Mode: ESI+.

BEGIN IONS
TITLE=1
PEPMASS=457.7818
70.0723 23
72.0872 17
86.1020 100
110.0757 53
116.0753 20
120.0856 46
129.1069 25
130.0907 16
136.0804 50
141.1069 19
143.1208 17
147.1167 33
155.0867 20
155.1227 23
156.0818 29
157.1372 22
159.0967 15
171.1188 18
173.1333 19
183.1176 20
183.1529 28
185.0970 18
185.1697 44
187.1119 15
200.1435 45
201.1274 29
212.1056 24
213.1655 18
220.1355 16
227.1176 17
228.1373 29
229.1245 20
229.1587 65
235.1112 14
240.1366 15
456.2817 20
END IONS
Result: Low-mass fragments fit 171.1188 C13H15+, 156.0818 C11H10N+, 155.0867 C12H11+. Formula: undetermined. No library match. RT = 3.6 min

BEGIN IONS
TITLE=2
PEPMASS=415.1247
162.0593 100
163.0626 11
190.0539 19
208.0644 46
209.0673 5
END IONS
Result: Tentative formulas, best first: C14H27N2O8S2+ (100% of fragment height). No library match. RT = 2.8 min

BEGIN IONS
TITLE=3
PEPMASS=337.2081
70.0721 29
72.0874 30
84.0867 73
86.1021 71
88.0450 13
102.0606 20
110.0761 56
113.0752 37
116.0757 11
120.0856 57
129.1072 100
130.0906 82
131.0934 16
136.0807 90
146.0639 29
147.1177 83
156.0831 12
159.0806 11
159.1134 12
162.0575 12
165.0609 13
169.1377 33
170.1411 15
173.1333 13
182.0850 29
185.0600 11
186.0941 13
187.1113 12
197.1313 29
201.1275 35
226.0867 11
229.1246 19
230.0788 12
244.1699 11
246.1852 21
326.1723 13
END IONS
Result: Low-mass fragments fit 147.1177 C11H15+. Formula: undetermined. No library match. RT = 2.8 min

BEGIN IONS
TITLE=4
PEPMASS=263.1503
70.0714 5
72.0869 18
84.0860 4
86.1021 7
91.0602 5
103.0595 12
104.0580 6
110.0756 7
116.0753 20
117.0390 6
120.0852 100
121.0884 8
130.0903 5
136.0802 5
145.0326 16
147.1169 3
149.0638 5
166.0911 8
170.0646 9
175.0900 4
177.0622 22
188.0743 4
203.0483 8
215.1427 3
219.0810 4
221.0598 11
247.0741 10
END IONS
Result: Best ion formula, uncertain: C12H23O6+. The call may need more than this one scan. Much of the strong signal is not assigned to this ion. RT = 2.9 min

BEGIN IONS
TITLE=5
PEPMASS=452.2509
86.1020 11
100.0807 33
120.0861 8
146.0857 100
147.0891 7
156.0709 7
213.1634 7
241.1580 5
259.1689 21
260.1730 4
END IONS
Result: Best ion formula, uncertain: C20H38NO10+. The call may need more than this one scan. Much of the strong signal is not assigned to this ion. RT = 3.7 min

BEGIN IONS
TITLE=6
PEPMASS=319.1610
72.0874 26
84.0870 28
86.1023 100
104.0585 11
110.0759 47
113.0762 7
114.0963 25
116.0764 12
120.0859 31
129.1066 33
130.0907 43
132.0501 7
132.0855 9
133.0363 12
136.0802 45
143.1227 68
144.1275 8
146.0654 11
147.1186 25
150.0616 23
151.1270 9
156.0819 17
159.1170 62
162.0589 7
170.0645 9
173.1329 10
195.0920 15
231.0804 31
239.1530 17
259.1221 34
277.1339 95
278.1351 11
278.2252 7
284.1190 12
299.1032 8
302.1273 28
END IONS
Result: Low-mass fragments fit 156.0819 C11H10N+, 147.1186 C11H15+. Formula: undetermined. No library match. RT = 3.0 min

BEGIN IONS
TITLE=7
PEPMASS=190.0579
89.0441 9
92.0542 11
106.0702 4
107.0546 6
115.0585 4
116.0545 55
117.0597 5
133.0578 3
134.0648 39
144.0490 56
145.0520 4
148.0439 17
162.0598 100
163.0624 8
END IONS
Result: Reads as aluminium adduct ion (AlC10H11O2+). (p = 0.58). RT = 2.8 min

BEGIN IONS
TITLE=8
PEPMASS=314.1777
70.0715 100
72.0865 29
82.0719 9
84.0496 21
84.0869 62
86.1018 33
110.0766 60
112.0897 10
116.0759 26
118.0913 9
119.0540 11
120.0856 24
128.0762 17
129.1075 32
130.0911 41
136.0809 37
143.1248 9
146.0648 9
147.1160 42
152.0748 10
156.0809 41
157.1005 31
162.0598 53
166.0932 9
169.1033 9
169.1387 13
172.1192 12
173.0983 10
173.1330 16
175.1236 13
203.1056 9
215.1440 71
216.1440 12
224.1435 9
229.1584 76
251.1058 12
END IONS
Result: Low-mass fragments fit 172.1192 C6H14N5O+. Formula: undetermined. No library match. RT = 2.8 min

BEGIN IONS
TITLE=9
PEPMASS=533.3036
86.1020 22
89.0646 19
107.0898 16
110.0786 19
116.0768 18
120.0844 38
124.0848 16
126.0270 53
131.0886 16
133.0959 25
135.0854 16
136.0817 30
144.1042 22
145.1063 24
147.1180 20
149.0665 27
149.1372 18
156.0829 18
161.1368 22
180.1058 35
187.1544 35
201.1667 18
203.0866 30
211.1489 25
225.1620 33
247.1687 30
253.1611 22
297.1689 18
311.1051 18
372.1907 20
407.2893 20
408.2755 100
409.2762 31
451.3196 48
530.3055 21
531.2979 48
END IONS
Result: Low-mass fragments fit 147.1180 C11H15+, 144.1042 C7H14NO2+. Formula: undetermined. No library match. RT = 4.6 min

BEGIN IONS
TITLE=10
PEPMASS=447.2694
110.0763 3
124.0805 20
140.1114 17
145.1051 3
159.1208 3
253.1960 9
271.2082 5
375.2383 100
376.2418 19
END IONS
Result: Tentative formulas, best first: C25H39N2O3S+ (67% of fragment height). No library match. RT = 4.6 min

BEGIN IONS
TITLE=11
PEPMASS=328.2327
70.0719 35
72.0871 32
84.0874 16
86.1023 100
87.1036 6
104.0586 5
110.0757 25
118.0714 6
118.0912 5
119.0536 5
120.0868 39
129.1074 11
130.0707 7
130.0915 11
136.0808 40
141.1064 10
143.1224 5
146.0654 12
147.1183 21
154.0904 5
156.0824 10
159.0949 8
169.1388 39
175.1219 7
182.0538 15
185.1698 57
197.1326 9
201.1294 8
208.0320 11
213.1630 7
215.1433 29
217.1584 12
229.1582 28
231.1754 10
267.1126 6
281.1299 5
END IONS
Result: Best ion formula, uncertain: C14H34NO7+. The call may need more than this one scan. Much of the strong signal is not assigned to this ion. RT = 3.2 min

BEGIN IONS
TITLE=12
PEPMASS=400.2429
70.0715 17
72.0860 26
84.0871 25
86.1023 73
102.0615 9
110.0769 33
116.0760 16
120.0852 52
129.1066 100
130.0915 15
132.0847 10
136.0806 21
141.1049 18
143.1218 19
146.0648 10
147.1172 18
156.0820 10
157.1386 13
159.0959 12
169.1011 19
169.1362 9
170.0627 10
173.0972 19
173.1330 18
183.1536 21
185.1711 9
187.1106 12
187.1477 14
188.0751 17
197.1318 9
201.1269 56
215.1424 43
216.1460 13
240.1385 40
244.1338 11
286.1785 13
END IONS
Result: Low-mass fragments fit 169.1362 C9H17N2O+, 156.0820 C11H10N+. Formula: undetermined. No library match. RT = 3.3 min

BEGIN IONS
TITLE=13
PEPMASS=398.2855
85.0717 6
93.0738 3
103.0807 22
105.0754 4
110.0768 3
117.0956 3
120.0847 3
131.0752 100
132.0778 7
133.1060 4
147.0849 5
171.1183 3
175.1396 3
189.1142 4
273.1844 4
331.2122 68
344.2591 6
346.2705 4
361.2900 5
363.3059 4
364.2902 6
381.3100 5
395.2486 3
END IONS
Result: Tentative formulas, best first: C21H40N3O2S+ (56% of fragment height). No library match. RT = 4.5 min

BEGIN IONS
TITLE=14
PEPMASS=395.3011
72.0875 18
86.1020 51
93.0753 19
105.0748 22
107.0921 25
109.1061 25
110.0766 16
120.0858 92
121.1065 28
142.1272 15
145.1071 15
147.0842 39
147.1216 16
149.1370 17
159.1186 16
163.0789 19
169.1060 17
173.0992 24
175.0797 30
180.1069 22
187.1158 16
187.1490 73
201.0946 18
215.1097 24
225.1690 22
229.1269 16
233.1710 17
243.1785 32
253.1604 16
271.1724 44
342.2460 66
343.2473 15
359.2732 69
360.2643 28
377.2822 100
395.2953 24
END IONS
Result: Neutral losses: H2O + NH3 to 360.2643. Low-mass fragments fit 159.1186 C12H15+. Formula: undetermined. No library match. RT = 4.0 min

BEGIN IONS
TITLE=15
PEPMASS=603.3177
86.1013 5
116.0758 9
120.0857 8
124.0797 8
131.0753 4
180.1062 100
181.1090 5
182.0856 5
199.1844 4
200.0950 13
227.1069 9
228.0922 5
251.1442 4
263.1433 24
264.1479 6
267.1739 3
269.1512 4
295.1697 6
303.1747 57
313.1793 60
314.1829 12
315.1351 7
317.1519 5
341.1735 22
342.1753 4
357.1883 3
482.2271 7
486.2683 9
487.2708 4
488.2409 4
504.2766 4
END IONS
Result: Best ion formula, uncertain: C34H43N4O6+. A better scan would help confirm this. (p = 0.71). RT = 4.7 min

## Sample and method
Sample origin: Mus musculus
MS platform: impact
Time: day 64 post-infection
Extract: 50% methanol
Treatment: Trypanosoma cruzi infection (CL+Luc)
Method: LC-MS C18 positive ESI, maXis Impact
Health: Chagas disease (infected)
Material: feces
Latitude and longitude as deposited: 32.84 N, 117.26 W
Infection phase: post
